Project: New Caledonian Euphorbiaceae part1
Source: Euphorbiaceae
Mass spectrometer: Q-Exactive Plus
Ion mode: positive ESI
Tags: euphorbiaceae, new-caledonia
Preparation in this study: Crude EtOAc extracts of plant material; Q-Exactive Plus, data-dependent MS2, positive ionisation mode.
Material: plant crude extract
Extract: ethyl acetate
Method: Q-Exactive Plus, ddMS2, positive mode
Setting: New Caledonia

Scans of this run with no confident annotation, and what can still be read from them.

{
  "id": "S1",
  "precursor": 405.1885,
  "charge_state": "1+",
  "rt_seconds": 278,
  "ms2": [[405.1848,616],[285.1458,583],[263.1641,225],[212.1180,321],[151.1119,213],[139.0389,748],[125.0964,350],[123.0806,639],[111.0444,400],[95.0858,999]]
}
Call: By mass alone: 151.1119 C10H15O+, 125.0964 C8H13O+, 123.0806 C8H11O+, 111.0444 C6H7O2+, 95.0858 C7H11+.

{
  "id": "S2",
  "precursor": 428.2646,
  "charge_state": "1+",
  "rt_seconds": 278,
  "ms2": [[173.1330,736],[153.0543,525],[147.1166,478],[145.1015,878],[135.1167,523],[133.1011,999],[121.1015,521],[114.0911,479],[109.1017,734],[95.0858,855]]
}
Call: By mass alone: 173.1330 C13H17+, 145.1015 C11H13+, 109.1017 C8H13+, 95.0858 C7H11+.

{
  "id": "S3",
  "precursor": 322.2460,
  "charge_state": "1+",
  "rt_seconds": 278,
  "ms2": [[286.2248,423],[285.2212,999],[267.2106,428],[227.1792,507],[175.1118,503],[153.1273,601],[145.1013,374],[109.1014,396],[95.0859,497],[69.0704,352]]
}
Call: Likely formula C20H32O3 ([M+H]+, ion C20H33O3+). The selected precursor is its M+1 isotope peak.

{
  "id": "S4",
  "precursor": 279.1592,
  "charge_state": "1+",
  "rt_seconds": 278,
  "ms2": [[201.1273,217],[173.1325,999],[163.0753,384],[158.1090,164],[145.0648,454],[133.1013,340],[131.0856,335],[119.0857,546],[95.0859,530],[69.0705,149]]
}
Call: By mass alone: 173.1325 C13H17+, 131.0856 C10H11+, 119.0857 C9H11+, 95.0859 C7H11+, 69.0705 C5H9+.

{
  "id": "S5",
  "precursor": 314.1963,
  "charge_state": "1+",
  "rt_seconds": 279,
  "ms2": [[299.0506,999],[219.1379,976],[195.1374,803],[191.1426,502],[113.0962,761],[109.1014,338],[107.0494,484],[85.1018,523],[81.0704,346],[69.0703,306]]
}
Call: By mass alone: 113.0962 C7H13O+, 109.1014 C8H13+, 107.0494 C7H7O+, 85.1018 C6H13+, 81.0704 C6H9+, 69.0703 C5H9+.

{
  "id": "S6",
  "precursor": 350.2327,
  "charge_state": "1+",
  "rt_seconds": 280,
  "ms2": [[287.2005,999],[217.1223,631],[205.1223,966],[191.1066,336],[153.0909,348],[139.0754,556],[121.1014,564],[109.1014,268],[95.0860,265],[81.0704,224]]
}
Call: By mass alone: 109.1014 C8H13+, 95.0860 C7H11+, 81.0704 C6H9+.

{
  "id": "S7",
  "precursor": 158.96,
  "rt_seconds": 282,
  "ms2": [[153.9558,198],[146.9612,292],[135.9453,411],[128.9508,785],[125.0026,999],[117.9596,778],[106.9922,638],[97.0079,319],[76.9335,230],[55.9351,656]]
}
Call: Likely calcium adduct ion: CaC4H2NO2Na+.

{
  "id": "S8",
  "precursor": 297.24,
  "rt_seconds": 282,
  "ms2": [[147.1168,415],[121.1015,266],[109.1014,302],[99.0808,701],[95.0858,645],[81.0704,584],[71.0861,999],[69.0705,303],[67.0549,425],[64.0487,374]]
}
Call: By mass alone: 95.0858 C7H11+, 81.0704 C6H9+, 71.0861 C5H11+, 69.0705 C5H9+, 67.0549 C5H7+.

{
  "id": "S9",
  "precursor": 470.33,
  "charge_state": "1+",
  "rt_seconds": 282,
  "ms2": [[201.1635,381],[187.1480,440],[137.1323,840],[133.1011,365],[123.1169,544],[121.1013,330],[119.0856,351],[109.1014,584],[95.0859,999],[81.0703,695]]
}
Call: By mass alone: 137.1323 C10H17+, 119.0856 C9H11+, 109.1014 C8H13+, 95.0859 C7H11+, 81.0703 C6H9+.

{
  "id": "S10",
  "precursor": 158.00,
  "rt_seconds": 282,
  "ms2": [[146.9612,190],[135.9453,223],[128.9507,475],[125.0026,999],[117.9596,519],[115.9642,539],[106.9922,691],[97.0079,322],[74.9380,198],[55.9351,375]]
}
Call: Likely inorganic or metal-containing ion. This scan alone may not settle the call.

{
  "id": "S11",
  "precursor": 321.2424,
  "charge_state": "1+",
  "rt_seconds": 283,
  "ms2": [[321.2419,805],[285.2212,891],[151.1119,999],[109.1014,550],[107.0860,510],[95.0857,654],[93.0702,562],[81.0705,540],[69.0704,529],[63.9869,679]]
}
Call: By mass alone: 151.1119 C10H15O+, 109.1014 C8H13+, 107.0860 C8H11+, 95.0857 C7H11+, 93.0702 C7H9+, 81.0705 C6H9+, 69.0704 C5H9+.

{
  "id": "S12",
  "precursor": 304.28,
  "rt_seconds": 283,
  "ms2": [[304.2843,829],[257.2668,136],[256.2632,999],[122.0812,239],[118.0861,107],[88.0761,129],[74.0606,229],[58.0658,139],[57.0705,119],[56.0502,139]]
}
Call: By mass alone: 88.0761 C4H10NO+, 74.0606 C3H8NO+, 58.0658 C3H8N+, 57.0705 C4H9+, 56.0502 C3H6N+.

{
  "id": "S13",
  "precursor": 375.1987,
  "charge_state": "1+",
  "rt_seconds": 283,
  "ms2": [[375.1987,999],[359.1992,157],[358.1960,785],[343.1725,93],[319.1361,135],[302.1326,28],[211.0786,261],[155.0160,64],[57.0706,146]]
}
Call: By mass alone: 57.0706 C4H9+.

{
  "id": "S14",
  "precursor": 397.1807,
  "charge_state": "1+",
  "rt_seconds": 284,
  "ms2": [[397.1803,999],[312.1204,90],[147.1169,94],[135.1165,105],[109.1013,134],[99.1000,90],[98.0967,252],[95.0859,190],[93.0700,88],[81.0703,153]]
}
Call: By mass alone: 109.1013 C8H13+, 98.0967 C6H12N+, 95.0859 C7H11+, 93.0700 C7H9+, 81.0703 C6H9+.

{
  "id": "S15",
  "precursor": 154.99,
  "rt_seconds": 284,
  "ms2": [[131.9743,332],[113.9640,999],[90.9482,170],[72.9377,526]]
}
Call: Likely inorganic or metal-containing ion.

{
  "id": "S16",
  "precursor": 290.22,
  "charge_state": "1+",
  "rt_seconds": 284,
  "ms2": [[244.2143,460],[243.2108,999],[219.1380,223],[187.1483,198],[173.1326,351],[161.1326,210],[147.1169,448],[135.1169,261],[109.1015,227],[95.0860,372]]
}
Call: The ion is C19H29O2+. The selected precursor is its M+1 isotope peak.

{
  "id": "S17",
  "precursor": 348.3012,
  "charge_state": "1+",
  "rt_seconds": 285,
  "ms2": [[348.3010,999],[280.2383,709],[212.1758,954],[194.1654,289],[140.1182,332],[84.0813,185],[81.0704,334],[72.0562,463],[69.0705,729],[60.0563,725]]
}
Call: By mass alone: 140.1182 C7H14N3+, 84.0813 C5H10N+, 81.0704 C6H9+, 69.0705 C5H9+. Often a marker: 84.0813 (lysine or pipecolate immonium); isomers are possible.

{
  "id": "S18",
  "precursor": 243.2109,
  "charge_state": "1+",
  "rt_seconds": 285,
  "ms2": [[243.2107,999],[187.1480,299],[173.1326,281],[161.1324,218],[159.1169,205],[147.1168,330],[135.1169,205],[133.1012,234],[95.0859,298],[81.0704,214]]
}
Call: By mass alone: 173.1326 C13H17+, 161.1324 C12H17+, 159.1169 C12H15+, 95.0859 C7H11+, 81.0704 C6H9+.

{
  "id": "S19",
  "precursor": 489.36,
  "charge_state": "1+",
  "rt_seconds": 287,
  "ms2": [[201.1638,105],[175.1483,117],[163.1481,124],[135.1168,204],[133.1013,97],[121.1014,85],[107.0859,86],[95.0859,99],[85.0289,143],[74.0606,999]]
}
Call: By mass alone: 163.1481 C12H19+, 107.0859 C8H11+, 95.0859 C7H11+, 85.0289 C4H5O2+, 74.0606 C3H8NO+.

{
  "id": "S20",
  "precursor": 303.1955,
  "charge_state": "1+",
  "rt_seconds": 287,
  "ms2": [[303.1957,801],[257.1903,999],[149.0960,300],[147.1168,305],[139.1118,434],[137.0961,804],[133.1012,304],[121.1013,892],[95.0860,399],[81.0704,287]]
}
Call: By mass alone: 139.1118 C9H15O+, 137.0961 C9H13O+, 95.0860 C7H11+, 81.0704 C6H9+.

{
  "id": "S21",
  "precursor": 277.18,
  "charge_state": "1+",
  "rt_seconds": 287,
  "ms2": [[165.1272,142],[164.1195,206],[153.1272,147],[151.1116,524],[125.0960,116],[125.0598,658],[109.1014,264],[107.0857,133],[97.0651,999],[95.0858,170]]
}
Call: By mass alone: 125.0598 C7H9O2+, 109.1014 C8H13+, 107.0857 C8H11+, 97.0651 C6H9O+, 95.0858 C7H11+.

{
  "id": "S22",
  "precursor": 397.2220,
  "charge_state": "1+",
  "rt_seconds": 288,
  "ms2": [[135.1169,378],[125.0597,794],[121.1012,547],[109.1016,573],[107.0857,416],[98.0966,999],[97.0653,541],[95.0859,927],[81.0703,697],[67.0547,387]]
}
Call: By mass alone: 125.0597 C7H9O2+, 109.1016 C8H13+, 107.0857 C8H11+, 98.0966 C6H12N+, 97.0653 C6H9O+, 95.0859 C7H11+, 81.0703 C6H9+, 67.0547 C5H7+.

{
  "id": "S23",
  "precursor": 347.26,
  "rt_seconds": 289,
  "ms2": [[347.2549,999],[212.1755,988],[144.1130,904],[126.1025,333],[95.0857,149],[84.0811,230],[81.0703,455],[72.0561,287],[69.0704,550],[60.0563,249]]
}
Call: By mass alone: 144.1130 C6H14N3O+, 126.1025 C6H12N3+, 95.0857 C7H11+, 84.0811 C5H10N+, 81.0703 C6H9+, 69.0704 C5H9+. Often a marker: 84.0811 (lysine or pipecolate immonium); isomers are possible.

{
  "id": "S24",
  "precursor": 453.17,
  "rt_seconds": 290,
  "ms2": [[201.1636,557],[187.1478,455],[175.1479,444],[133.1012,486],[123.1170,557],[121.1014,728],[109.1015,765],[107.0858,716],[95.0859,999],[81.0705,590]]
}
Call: By mass alone: 109.1015 C8H13+, 107.0858 C8H11+, 95.0859 C7H11+, 81.0705 C6H9+.

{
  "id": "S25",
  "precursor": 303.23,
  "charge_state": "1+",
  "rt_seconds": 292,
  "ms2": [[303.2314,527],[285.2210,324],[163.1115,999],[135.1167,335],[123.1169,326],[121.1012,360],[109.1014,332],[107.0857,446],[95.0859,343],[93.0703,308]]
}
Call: By mass alone: 109.1014 C8H13+, 107.0857 C8H11+, 95.0859 C7H11+, 93.0703 C7H9+.

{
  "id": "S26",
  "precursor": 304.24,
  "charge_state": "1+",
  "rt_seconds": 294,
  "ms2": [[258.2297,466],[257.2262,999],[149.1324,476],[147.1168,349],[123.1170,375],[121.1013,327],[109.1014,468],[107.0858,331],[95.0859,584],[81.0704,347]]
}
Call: By mass alone: 149.1324 C11H17+, 109.1014 C8H13+, 107.0858 C8H11+, 95.0859 C7H11+, 81.0704 C6H9+.

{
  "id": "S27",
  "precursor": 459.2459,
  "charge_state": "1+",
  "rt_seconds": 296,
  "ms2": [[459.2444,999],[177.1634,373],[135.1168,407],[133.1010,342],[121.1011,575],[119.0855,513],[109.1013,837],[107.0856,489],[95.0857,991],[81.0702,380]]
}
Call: By mass alone: 119.0855 C9H11+, 109.1013 C8H13+, 107.0856 C8H11+, 95.0857 C7H11+, 81.0702 C6H9+.

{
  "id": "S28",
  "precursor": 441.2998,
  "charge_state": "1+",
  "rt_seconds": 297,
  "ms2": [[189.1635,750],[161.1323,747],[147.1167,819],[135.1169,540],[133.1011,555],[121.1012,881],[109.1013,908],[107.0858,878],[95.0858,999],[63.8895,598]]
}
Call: By mass alone: 161.1323 C12H17+, 109.1013 C8H13+, 107.0858 C8H11+, 95.0858 C7H11+.

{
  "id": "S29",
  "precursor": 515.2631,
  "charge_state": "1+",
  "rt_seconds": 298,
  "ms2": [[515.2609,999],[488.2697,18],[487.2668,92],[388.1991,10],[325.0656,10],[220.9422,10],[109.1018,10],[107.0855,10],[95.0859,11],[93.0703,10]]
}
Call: By mass alone: 109.1018 C8H13+, 107.0855 C8H11+, 95.0859 C7H11+, 93.0703 C7H9+.

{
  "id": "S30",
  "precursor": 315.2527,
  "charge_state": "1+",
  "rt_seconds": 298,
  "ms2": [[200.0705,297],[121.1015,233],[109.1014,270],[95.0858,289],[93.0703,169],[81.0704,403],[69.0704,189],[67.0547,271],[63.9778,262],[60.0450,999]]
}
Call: By mass alone: 109.1014 C8H13+, 95.0858 C7H11+, 93.0703 C7H9+, 81.0704 C6H9+, 69.0704 C5H9+, 67.0547 C5H7+, 60.0450 C2H6NO+.
